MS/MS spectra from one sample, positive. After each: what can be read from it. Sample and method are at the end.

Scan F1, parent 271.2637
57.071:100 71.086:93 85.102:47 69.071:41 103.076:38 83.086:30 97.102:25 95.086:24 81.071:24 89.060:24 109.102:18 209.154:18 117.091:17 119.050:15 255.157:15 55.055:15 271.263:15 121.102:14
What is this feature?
Small ions: 117.091 C6H13O2+, 103.076 C5H11O2+, 97.102 C7H13+, 89.060 C4H9O2+, 85.102 C6H13+, 83.086 C6H11+, 71.086 C5H11+, 69.071 C5H9+. Retention 10.1 min.

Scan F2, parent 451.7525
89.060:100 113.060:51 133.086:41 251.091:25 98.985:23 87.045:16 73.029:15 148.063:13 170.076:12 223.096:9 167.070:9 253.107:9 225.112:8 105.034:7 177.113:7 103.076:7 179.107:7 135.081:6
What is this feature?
Small ions: 148.063 C6H6N5+, 135.081 C9H11O+, 113.060 C6H9O2+, 103.076 C5H11O2+, 89.060 C4H9O2+, 87.045 C4H7O2+, 73.029 C3H5O2+. Retention 10.4 min.

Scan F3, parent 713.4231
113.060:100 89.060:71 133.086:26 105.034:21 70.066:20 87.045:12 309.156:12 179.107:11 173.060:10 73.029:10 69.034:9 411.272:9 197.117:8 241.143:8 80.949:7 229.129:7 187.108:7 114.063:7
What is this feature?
Small ions: 113.060 C6H9O2+, 89.060 C4H9O2+, 87.045 C4H7O2+, 73.029 C3H5O2+, 70.066 C4H8N+, 69.034 C4H5O+. Retention 10.3 min.

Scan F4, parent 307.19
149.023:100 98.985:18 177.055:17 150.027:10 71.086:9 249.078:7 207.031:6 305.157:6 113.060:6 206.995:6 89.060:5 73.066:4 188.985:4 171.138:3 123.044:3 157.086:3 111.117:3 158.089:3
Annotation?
Small ions: 113.060 C6H9O2+, 71.086 C5H11+. Retention 10.4 min.

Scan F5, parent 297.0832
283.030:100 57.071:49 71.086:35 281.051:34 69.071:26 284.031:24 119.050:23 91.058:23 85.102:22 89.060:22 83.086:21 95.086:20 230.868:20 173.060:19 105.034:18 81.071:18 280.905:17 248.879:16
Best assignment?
Small ions: 95.086 C7H11+, 89.060 C4H9O2+, 85.102 C6H13+, 83.086 C6H11+, 81.071 C6H9+, 71.086 C5H11+, 69.071 C5H9+. Retention 10.4 min.

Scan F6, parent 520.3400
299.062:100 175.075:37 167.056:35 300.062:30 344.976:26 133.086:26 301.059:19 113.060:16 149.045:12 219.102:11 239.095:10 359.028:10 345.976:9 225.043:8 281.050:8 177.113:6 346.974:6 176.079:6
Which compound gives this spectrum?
Likely siloxane background ion. Retention 10.3 min.

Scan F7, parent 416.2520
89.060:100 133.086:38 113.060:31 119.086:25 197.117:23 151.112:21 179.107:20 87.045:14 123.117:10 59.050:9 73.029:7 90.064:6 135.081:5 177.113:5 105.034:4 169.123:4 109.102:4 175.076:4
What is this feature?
Small ions: 123.117 C9H15+, 119.086 C9H11+, 113.060 C6H9O2+, 89.060 C4H9O2+, 87.045 C4H7O2+, 73.029 C3H5O2+, 59.050 C3H7O+. Retention 10.2 min.

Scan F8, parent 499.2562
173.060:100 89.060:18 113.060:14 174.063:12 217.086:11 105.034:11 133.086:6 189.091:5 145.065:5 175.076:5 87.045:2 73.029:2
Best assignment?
Small ions: 113.060 C6H9O2+, 89.060 C4H9O2+. Retention 10.2 min.

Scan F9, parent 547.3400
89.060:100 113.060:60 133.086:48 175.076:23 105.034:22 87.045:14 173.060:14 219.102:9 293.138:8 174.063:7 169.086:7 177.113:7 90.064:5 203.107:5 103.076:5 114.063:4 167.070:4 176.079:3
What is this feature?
Small ions: 113.060 C6H9O2+, 89.060 C4H9O2+, 87.045 C4H7O2+. Retention 10.3 min.

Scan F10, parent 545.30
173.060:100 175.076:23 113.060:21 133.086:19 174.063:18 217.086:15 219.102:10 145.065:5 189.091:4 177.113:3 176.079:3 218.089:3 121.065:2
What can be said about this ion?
Small ions: 113.060 C6H9O2+. Retention 10.3 min.

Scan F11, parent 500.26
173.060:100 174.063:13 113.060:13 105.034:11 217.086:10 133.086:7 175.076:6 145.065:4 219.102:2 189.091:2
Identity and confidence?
Small ions: 113.060 C6H9O2+. Retention 10.1 min.

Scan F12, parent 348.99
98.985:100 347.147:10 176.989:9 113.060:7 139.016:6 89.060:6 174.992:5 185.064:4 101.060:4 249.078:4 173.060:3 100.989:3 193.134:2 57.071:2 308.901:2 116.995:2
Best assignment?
Small ions: 113.060 C6H9O2+, 89.060 C4H9O2+. Retention 10.3 min.

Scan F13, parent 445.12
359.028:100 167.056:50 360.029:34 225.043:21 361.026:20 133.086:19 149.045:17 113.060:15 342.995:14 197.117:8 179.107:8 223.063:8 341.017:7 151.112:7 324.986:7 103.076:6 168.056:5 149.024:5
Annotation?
Likely siloxane background ion. Retention 10.3 min.

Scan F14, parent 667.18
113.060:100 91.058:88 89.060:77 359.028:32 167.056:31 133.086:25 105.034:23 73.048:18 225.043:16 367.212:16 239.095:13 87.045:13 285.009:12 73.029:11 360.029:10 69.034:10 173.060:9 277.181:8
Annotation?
Small ions: 113.060 C6H9O2+, 89.060 C4H9O2+, 87.045 C4H7O2+, 73.029 C3H5O2+, 69.034 C4H5O+. Retention 10.2 min.

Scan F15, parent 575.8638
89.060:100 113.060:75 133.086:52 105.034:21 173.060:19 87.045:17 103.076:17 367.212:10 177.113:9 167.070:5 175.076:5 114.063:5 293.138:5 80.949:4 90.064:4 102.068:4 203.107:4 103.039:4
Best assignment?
Small ions: 113.060 C6H9O2+, 103.076 C5H11O2+, 89.060 C4H9O2+, 87.045 C4H7O2+. Retention 10.2 min.

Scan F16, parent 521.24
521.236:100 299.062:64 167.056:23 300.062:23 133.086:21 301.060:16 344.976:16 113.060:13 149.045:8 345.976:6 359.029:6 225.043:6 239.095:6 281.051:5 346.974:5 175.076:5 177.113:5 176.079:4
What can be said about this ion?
Small ions: 149.045 C5H9O5+, 113.060 C6H9O2+. Retention 10.1 min.

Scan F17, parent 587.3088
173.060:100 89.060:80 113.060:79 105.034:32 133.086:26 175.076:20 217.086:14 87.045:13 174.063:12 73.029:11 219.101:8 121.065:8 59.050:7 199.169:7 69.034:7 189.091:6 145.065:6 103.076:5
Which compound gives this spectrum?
Small ions: 121.065 C8H9O+, 113.060 C6H9O2+, 89.060 C4H9O2+, 87.045 C4H7O2+, 73.029 C3H5O2+, 69.034 C4H5O+, 59.050 C3H7O+. Retention 10.3 min.

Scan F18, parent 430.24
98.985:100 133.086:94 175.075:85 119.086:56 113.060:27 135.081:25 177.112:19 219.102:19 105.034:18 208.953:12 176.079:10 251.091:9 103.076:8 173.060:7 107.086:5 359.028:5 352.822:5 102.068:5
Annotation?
Small ions: 135.081 C9H11O+, 119.086 C9H11+, 113.060 C6H9O2+, 107.086 C8H11+, 103.076 C5H11O2+. Retention 10.2 min.

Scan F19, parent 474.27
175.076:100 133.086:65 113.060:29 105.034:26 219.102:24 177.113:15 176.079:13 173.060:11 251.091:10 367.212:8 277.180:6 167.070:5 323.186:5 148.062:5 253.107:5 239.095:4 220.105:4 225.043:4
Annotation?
Small ions: 113.060 C6H9O2+. Retention 10.3 min.

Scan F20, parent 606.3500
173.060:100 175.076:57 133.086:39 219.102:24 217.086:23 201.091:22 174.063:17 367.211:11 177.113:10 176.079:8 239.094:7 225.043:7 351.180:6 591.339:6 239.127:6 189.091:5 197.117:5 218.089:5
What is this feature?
Unknown. Retention 10.2 min.

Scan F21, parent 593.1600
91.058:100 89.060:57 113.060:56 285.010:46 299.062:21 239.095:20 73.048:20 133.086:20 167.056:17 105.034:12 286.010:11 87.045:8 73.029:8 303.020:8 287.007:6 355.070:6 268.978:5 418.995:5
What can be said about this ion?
Small ions: 113.060 C6H9O2+, 89.060 C4H9O2+, 87.045 C4H7O2+, 73.029 C3H5O2+. Retention 10.2 min.

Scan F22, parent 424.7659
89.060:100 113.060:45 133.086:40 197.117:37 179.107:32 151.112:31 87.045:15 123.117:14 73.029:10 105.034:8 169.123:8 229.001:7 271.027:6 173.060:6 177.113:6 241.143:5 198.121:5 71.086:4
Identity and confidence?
Small ions: 123.117 C9H15+, 113.060 C6H9O2+, 89.060 C4H9O2+, 87.045 C4H7O2+, 73.029 C3H5O2+. Retention 10.2 min.

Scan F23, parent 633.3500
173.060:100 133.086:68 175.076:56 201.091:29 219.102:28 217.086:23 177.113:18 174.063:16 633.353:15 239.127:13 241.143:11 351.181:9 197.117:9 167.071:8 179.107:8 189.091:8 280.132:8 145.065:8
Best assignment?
No confident match or formula. Retention 10.3 min.

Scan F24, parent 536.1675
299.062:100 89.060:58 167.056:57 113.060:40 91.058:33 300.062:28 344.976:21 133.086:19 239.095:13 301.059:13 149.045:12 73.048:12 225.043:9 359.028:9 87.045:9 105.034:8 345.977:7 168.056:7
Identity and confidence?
Small ions: 149.045 C5H9O5+, 113.060 C6H9O2+, 89.060 C4H9O2+, 87.045 C4H7O2+. Retention 10.3 min.

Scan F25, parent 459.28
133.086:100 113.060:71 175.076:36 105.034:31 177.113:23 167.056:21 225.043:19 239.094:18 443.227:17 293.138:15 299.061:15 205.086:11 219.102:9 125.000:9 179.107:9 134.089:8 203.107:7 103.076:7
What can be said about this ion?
Small ions: 113.060 C6H9O2+, 103.076 C5H11O2+. Retention 10.1 min.

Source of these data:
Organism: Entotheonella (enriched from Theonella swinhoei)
Mass spectrometer: Q Exactive
Project: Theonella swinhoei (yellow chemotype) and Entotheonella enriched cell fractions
